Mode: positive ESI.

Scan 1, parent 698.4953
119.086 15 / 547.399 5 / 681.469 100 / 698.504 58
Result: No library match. Candidate ion formulas, none certain: C46H68NO2S+ 0.31. Precursor loses NH3 to 681.469. Small ions: 119.086 C9H11+. RT 6.1 min.

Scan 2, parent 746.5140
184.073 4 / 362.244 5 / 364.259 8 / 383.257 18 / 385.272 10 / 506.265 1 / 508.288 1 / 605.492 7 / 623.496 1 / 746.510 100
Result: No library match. Candidate ion formulas, none certain: C43H73NO7P+ 0.16; C41H73NNaO9+ 0.15. Precursor loses C2H8NO4P to 605.492. RT 6.2 min.

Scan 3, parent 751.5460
327.299 5 / 386.284 4 / 579.534 100 = C37H71O4+ (loss of C3H9O6P) / 610.513 8 / 610.533 4 / 751.546 71 = precursor
Result: Tentative composition C40H80O10P+. RT 6.4 min.

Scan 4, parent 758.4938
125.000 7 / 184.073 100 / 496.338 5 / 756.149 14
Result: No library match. Candidate ion formulas, none certain: C38H74NNaO10P+ 0.16; C40H73NO10P+ 0.12. RT 6.4 min.

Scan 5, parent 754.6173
264.270 16 = C18H34N+ / 390.305 4 / 391.313 5 / 574.556 27 = C38H72NO2+ (loss of C6H12O6) / 592.562 8 = C38H74NO3+ (loss of C6H10O5) / 613.555 100 = C41H73O3+ (loss of C3H11NO5)
Result: Tentatively the lipid HexCer 38:2;O2 (C44H83NO8, [M+H]+). (p = 0.55). RT 7.2 min.

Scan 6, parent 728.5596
292.299 5 = C20H38N+ / 339.289 100 = C21H39O3+ / 390.276 78 / 462.298 12 = C23H45NO6P+ / 587.538 53 = C39H71O3+ (loss of C2H8NO4P) / 710.547 7 = C41H77NO6P+ (loss of H2O) / 728.556 93 = precursor
Result: Tentatively the lipid PE O-36:3 (C41H78NO7P, [M+H]+). (p = 0.55). RT 7.2 min.

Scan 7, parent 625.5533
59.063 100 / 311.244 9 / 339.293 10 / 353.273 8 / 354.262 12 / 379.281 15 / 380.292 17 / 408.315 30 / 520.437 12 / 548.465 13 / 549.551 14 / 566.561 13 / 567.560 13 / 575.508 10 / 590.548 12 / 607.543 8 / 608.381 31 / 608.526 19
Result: Tentative composition C37H73N2O5+. This ion alone may not settle the call. RT 7.5 min.

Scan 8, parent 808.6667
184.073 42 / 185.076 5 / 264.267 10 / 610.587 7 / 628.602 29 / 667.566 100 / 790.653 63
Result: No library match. No formula scored well. Precursor loses H2O to 790.653, C6H12O6 to 628.602. RT 7.5 min.

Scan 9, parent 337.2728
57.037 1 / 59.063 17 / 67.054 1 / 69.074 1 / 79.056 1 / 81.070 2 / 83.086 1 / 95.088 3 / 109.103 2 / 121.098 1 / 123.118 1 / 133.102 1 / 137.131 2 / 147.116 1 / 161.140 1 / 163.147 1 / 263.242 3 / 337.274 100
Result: Tentative composition C21H37O3+. Possibly formed in the source. RT 7.6 min.

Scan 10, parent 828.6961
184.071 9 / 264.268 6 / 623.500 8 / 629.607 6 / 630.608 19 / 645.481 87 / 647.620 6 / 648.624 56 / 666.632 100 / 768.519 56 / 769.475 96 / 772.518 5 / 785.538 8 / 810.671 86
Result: Lipid HexCer 42:1;O3 (C48H93NO9, [M+H]+); chains and positions are not fixed. RT 7.7 min.

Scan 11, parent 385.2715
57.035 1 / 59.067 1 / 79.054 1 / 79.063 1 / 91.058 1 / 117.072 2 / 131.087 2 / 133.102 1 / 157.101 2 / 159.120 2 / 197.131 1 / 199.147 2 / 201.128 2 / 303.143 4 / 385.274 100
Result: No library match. No formula scored well. Small ions: 157.101 C12H13+, 79.054 C6H7+. RT 7.9 min.

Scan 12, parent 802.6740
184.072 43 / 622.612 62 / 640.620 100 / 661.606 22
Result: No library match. No formula scored well. Precursor loses C6H10O5 to 640.620, C6H12O6 to 622.612. RT 7.9 min.

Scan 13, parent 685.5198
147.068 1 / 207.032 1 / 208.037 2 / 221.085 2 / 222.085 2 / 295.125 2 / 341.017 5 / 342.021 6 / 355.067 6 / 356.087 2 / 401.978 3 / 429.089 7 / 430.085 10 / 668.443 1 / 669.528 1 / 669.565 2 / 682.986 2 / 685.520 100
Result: Likely siloxane background ion. (p = 0.95). RT 8.2 min.

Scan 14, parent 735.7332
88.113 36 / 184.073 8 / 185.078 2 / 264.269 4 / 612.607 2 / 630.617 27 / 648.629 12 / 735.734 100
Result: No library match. Candidate ion formulas, none certain: C47H95N2O3+ 0.13. Small ions: 88.113 C5H14N+. RT 8.4 min.

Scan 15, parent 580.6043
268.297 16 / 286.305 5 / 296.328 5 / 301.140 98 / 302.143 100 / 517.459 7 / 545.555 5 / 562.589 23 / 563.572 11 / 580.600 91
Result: C38H78NO2+; most likely C38H77NO2 as [M+H]+. No structure assigned. RT 8.5 min.

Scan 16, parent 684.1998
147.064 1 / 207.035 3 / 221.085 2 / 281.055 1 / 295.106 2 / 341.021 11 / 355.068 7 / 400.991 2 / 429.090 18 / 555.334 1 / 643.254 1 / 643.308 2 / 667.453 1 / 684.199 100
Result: Likely siloxane background ion. (p = 0.95). RT 8.5 min.

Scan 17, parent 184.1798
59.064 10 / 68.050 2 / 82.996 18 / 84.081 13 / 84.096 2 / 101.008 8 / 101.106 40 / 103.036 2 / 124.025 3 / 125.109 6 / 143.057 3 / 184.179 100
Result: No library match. No formula scored well. Small ions: 84.081 C5H10N+, 68.050 C4H6N+. RT 8.6 min.

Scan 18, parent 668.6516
264.267 3 = C18H34N+ / 282.279 4 = C18H36NO+ / 300.291 4 = C18H38NO2+ / 369.303 2 / 395.319 5 / 549.492 2 / 563.504 2 / 632.635 6 = C42H82NO2+ (loss of 2 H2O) / 633.573 2 / 650.641 40 = C42H84NO3+ (loss of H2O) / 668.654 100 = precursor
Result: Tentative composition C42H86NO4+. This spectrum alone may not be enough to confirm it. (p = 0.54). RT 8.6 min.

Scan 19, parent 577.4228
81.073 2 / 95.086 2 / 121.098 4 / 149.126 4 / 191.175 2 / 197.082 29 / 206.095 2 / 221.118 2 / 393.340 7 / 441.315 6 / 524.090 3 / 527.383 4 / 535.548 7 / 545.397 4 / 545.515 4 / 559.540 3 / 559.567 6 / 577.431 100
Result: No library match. No formula scored well. Precursor loses CH4O to 545.397. Small ions: 95.086 C7H11+. RT 8.8 min.

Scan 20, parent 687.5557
113.135 1 / 149.022 6 = C8H5O3+ / 150.027 2 / 167.035 2 / 205.085 2 = C12H13O3+ / 261.153 1 / 279.155 5 = C14H24NaO4+ / 280.160 4 / 391.283 13 / 392.288 19 / 409.297 1 = C24H41O5+ / 577.507 1 / 577.528 1 = C39H70NaO+ (loss of C2H6O5) / 599.512 1 / 687.548 100 = precursor
Result: Tentative composition C41H76NaO6+. RT 8.8 min.

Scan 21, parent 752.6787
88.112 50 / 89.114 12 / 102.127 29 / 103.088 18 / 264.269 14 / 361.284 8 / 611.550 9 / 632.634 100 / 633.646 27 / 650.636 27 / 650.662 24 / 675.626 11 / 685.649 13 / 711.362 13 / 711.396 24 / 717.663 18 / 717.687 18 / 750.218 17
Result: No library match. No formula scored well. Small ions: 102.127 C6H16N+, 88.112 C5H14N+. RT 8.9 min.

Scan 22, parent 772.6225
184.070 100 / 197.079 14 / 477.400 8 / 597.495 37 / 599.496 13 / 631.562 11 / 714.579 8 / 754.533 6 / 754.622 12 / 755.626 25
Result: Tentative composition C44H87NO7P+. RT 8.9 min.

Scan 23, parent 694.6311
339.289 6 = C21H39O3+ / 367.318 6 = C23H43O3+ / 395.348 6 / 579.534 100 = C37H71O4+ (loss of C6H13NO) / 659.598 55 = C43H79O4+ (loss of H2O + NH3) / 677.611 5 = C43H81O5+ (loss of NH3) / 694.640 31 = precursor
Result: C43H84NO5+; most likely C43H80O5 as [M+NH4]+. No structure assigned. Class: Glycerolipids. (p = 0.87). RT 8.9 min.

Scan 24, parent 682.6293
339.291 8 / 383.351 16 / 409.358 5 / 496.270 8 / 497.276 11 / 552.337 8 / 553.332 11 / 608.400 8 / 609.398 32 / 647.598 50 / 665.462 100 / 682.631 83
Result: Composition C42H84NO5+; not identified further. RT 9.1 min.

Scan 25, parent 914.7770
597.488 11 = C39H65O4+ / 599.502 7 = C39H67O4+ / 601.520 10 = C39H69O4+ / 617.507 4 / 879.745 100 = C57H99O6+ (loss of H2O + NH3) / 914.774 85 = precursor
Result: Tentative composition C57H104NO7+. RT 9.1 min.

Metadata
Organism: Mus musculus
Genotype: wild type
Material: tibialis anterior skeletal muscle
Method: positive mode
Title: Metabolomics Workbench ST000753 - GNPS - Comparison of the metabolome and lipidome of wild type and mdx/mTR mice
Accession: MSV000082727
